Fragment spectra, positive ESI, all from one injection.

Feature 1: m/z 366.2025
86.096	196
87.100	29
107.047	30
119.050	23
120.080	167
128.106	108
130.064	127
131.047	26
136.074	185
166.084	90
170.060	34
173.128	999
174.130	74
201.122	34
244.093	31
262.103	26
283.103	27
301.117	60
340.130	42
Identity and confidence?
Tentatively Ser-Leu-Phe, CC(C)CC(NC(=O)C(N)CO)C(=O)NC(Cc1ccccc1)C(=O)O or a related isomer (C18H27N3O5, [M+H]+). Likely class: Polypeptides. Retention 230 s.
Candidates for C18H27N3O5 [M+H]+, with the chance of each: Ser-Leu-Phe, CC(C)CC(NC(=O)C(N)CO)C(=O)NC(Cc1ccccc1)C(=O)O (26%) | Ser-Ile-Phe, CCC(C)C(NC(=O)C(N)CO)C(=O)NC(Cc1ccccc1)C(=O)O (7%) | none of these (67%)
Peak assignments: m/z 86.096 C5H12N+ | m/z 120.080 C8H10N+ | m/z 128.106 C7H14NO+ | m/z 130.064 C9H8N+ | m/z 136.074 C8H10NO+ | m/z 166.084 C9H12NO2+ | m/z 173.128 C8H17N2O2+

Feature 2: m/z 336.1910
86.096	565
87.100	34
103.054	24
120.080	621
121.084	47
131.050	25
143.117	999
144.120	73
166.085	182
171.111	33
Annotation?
Tentatively Gly-Leu-Phe, CC(C)CC(NC(=O)CN)C(=O)NC(Cc1ccccc1)C(=O)O or a related isomer (C17H25N3O4, [M+H]+). Retention 231 s.
Candidates for C17H25N3O4 [M+H]+, with the chance of each: Gly-Ile-Phe, CCC(C)C(NC(=O)CN)C(=O)NC(Cc1ccccc1)C(=O)O (22%) | Gly-Leu-Phe, CC(C)CC(NC(=O)CN)C(=O)NC(Cc1ccccc1)C(=O)O (19%) | none of these (59%)
Peak assignments: m/z 86.096 C5H12N+ | m/z 120.080 C8H10N+ | m/z 143.117 C7H15N2O+ | m/z 166.085 C9H12NO2+

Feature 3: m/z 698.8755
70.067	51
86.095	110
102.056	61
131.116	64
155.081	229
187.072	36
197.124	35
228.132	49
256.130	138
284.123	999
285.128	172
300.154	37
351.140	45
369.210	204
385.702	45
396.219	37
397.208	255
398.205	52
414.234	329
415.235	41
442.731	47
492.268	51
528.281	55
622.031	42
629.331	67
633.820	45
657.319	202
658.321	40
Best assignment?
Fragments with one fitting formula: 102.056 C4H8NO2+, 86.095 C5H12N+. Retention 236 s.

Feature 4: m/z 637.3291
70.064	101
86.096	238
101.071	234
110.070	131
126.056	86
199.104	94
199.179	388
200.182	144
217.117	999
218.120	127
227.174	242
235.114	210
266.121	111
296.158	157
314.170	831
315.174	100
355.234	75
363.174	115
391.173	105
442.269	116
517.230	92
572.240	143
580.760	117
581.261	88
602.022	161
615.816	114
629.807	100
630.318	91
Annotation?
Fragments with one fitting formula: 101.071 C4H9N2O+, 86.096 C5H12N+, 70.064 C4H8N+. Retention 236 s.

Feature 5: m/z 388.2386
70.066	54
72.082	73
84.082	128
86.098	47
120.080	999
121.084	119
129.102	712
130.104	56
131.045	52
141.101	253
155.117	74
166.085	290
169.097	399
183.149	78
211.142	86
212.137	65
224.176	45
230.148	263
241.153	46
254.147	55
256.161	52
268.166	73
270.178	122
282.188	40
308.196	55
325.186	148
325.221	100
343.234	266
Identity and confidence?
Fragments with one fitting formula: 120.080 C8H10N+, 84.082 C5H10N+, 72.082 C4H10N+. Retention 239 s.

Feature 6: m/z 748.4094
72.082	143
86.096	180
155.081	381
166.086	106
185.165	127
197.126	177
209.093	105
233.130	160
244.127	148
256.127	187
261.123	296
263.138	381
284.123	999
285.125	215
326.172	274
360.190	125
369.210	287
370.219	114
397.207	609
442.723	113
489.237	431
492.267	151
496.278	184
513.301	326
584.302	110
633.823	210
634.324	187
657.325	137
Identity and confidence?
Fragments with one fitting formula: 86.096 C5H12N+, 72.082 C4H10N+. Retention 246 s.

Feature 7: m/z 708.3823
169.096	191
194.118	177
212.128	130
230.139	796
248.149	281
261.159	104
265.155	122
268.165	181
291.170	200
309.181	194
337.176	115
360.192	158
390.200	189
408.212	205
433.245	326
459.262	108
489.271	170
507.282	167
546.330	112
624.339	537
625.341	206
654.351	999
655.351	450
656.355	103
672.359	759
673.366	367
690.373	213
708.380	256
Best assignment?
Best ion formula, uncertain: C34H54N5O11+. Retention 246 s.
Peak assignments: m/z 169.096 C8H13N2O2+ | m/z 194.118 C11H16NO2+ | m/z 212.128 C11H18NO3+ | m/z 261.159 C15H21N2O2+ | m/z 265.155 C14H21N2O3+ | m/z 268.165 C13H22N3O3+ | m/z 291.170 C16H23N2O3+ | m/z 337.176 C17H25N2O5+ | m/z 654.351 C34H48N5O8+ | m/z 655.351 C31H51N4O11+ | m/z 672.359 C34H50N5O9+ | m/z 690.373 C34H52N5O10+ | m/z 708.380 C34H54N5O11+ (precursor)

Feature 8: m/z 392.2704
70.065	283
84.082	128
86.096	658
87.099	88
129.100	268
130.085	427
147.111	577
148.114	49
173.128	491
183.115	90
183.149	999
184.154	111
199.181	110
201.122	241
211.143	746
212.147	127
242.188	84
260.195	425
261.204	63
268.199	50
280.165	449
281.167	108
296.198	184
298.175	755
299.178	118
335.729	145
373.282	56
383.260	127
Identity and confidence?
Fragments with one fitting formula: 147.111 C6H15N2O2+, 86.096 C5H12N+, 70.065 C4H8N+. Retention 247 s.

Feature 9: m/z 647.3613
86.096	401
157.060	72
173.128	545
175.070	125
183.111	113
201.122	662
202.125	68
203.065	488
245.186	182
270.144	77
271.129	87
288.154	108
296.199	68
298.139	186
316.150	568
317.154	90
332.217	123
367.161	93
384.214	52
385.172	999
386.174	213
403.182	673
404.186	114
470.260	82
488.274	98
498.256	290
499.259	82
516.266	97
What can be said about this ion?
Tentatively CCC(C)C(NC(=O)C(CC(=O)O)NC(=O)C(N)CO)C(=O)NC(CO)C(=O)NC(CC(C)C)C(=O)NC(CC(C)C)C(=O)O or a related isomer (C28H50N6O11, [M+H]+). Retention 251 s.
Peak assignments: m/z 86.096 C5H12N+ | m/z 157.060 C6H9N2O3+ | m/z 173.128 C8H17N2O2+ | m/z 175.070 C6H11N2O4+ | m/z 201.122 C9H17N2O3+ | m/z 245.186 C12H25N2O3+ | m/z 270.144 C12H20N3O4+ | m/z 288.154 C12H22N3O5+ | m/z 296.199 C20H26NO+ | m/z 298.139 C13H20N3O5+ | m/z 316.150 C13H22N3O6+ | m/z 332.217 C15H30N3O5+ | m/z 384.214 C18H30N3O6+ | m/z 403.182 C16H27N4O8+ | m/z 488.274 C26H38N3O6+

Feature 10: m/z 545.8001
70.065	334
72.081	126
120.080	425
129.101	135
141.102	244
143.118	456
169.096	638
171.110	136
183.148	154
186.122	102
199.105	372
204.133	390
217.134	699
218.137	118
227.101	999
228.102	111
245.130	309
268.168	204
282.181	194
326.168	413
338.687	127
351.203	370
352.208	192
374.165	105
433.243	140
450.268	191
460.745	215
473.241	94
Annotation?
Fragments with one fitting formula: 72.081 C4H10N+, 70.065 C4H8N+. Retention 254 s.

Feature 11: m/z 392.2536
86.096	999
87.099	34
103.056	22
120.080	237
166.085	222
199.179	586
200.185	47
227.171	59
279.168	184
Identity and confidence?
Tentatively Leu-Ile-Phe, CCC(C)C(NC(=O)C(N)CC(C)C)C(=O)NC(Cc1ccccc1)C(=O)O or a related isomer (C21H33N3O4, [M+H]+). Likely class: Polypeptides. Retention 257 s.
Candidates for C21H33N3O4 [M+H]+, with the chance of each: Leu-Leu-Phe, CC(C)CC(N)C(=O)NC(CC(C)C)C(=O)NC(Cc1ccccc1)C(=O)O (14%) | Ile-Leu-Phe, CCC(C)C(N)C(=O)NC(CC(C)C)C(=O)NC(Cc1ccccc1)C(=O)O (5%) | Ile-Ile-Phe, CCC(C)C(N)C(=O)NC(C(=O)NC(Cc1ccccc1)C(=O)O)C(C)CC (4%) | Leu-Ile-Phe, CCC(C)C(NC(=O)C(N)CC(C)C)C(=O)NC(Cc1ccccc1)C(=O)O (3%) | none of these (74%)
Peak assignments: m/z 86.096 C5H12N+ | m/z 120.080 C8H10N+ | m/z 166.085 C9H12NO2+ | m/z 199.179 C11H23N2O+ | m/z 279.168 C15H23N2O3+

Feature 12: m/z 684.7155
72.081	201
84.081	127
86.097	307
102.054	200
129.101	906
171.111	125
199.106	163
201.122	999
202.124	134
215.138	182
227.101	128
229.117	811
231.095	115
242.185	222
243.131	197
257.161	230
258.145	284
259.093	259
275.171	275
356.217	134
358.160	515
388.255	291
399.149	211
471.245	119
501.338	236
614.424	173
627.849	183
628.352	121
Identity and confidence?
Fragments with one fitting formula: 102.054 C4H8NO2+, 86.097 C5H12N+, 84.081 C5H10N+, 72.081 C4H10N+. Retention 260 s.

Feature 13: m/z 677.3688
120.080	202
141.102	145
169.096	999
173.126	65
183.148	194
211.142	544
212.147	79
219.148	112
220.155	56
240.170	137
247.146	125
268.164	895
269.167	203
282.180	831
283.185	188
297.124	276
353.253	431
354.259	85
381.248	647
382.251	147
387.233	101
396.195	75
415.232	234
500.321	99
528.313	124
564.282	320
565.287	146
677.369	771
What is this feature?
Unknown. Retention 264 s.

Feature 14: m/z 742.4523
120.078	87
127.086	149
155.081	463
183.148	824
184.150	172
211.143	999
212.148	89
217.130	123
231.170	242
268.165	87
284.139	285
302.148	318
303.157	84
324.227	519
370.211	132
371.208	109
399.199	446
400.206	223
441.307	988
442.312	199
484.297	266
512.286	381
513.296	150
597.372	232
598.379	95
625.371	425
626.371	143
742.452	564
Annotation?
Tentatively CCC(C)C(NC(=O)C(NC(=O)C1CCCN1C(=O)C(Cc1ccccc1)NC(=O)C1CCCN1C(=O)CN)C(C)CC)C(=O)NC(C(=O)O)C(C)C or a related isomer (C38H59N7O8, [M+H]+). Likely class: Polypeptides. Retention 285 s.
Candidates for C38H59N7O8 [M+H]+, with the chance of each: CCC(C)C(NC(=O)C(NC(=O)C1CCCN1C(=O)C(Cc1ccccc1)NC(=O)C1CCCN1C(=O)CN)C(C)CC)C(=O)NC(C(=O)O)C(C)C (42%) | CCC(C)C(NC(=O)C1CCCN1C(=O)C(Cc1ccccc1)NC(=O)C1CCCN1C(=O)CN)C(=O)NC(CC(C)C)C(=O)NC(C(=O)O)C(C)C (12%) | none of these (46%)
Peak assignments: m/z 127.086 C6H11N2O+ | m/z 155.081 C7H11N2O2+ | m/z 183.148 C10H19N2O+ | m/z 211.143 C11H19N2O2+ | m/z 231.170 C11H23N2O3+ | m/z 268.165 C13H22N3O3+ | m/z 284.139 C16H18N3O2+ | m/z 302.148 C16H20N3O3+ | m/z 324.227 C17H30N3O3+ | m/z 370.211 C21H28N3O3+ | m/z 512.286 C27H38N5O5+ | m/z 513.296 C29H41N2O6+ | m/z 742.452 C38H60N7O8+ (precursor)

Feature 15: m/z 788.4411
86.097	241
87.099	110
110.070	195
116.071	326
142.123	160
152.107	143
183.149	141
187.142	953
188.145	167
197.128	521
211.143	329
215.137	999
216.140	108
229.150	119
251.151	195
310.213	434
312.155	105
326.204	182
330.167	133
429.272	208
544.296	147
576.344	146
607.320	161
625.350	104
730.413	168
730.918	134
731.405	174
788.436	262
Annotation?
Fragments with one fitting formula: 116.071 C5H10NO2+, 86.097 C5H12N+. Retention 290 s.

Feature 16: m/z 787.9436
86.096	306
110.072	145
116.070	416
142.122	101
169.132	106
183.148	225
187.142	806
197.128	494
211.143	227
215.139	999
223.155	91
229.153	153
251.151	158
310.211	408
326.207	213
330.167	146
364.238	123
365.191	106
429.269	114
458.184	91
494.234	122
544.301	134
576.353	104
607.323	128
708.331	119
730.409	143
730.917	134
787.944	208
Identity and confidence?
Fragments with one fitting formula: 116.070 C5H10NO2+, 86.096 C5H12N+. Retention 292 s.

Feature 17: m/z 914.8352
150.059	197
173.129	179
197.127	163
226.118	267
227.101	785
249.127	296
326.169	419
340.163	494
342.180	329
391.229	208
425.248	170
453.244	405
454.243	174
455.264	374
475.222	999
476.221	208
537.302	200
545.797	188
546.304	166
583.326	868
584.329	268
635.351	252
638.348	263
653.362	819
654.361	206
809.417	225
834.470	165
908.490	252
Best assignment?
Unknown. Retention 310 s.

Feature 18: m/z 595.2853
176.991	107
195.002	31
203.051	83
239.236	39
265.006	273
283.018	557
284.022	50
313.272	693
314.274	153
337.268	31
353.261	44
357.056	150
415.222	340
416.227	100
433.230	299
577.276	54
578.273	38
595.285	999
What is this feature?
Likely the lipid LPI 16:0 (C25H49O12P, [M+Na]+). Retention 406 s.
Peak assignments: m/z 176.991 C3H7NaO5P+ | m/z 195.002 C3H9NaO6P+ | m/z 203.051 C6H12NaO6+ | m/z 239.236 C16H31O+ | m/z 283.018 C6H13NaO9P+ | m/z 313.272 C19H37O3+ | m/z 337.268 C19H38NaO3+ | m/z 415.222 C19H37NaO6P+ | m/z 433.230 C19H39NaO7P+ | m/z 577.276 C25H47NaO11P+ | m/z 595.285 C25H49NaO12P+ (precursor)

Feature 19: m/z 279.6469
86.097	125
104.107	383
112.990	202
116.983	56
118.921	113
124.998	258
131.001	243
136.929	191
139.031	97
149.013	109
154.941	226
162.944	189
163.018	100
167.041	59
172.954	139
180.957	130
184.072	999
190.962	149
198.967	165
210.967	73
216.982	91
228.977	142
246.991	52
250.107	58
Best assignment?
Unknown. Retention 410 s.

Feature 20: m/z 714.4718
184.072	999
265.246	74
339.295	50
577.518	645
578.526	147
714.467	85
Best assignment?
Ion C38H69NO9P+, likely [M+H]+ of C38H68NO9P; structure open. Retention 492 s.
Peak assignments: m/z 184.072 C5H15NO4P+ | m/z 577.518 C37H69O4+ | m/z 714.467 C38H69NO9P+ (precursor)

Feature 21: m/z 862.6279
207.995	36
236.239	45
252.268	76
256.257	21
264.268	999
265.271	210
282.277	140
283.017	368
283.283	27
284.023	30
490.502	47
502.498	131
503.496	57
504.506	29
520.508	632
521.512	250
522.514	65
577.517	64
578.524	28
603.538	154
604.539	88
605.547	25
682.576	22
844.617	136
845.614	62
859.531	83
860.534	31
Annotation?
Tentatively the lipid Hex2Cer 34:1;O2 (C46H87NO13, [M+H]+). Retention 605 s.
Peak assignments: m/z 252.268 C17H34N+ | m/z 264.268 C18H34N+ | m/z 282.277 C18H36NO+ | m/z 502.498 C34H64NO+ | m/z 520.508 C34H66NO2+ | m/z 577.517 C37H69O4+ | m/z 603.538 C39H71O4+ | m/z 844.617 C46H86NO12+

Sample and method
Source given for the study: food fermentation metagenome
Mass spectrometer: maXis
Study design: Untargeted metabolomics survey of fermented liquids, beverages and infant formulas from the Global FoodOmics project, extracted with ethanol. The runs cover many different food types with no treatment design; blanks and standard mixes are included.
Preparation in this study: Standard ethanol extraction; C18 reversed-phase UHPLC, Bruker maXis Impact QTOF, positive polarity LC-MS/MS.
Run details: method: C18 RP-UHPLC, positive polarity, maXis Impact; food category: Infant_formula_NFS; extract: ethanol
Dataset: GFOP - Food - Plate18 fermentedLQ
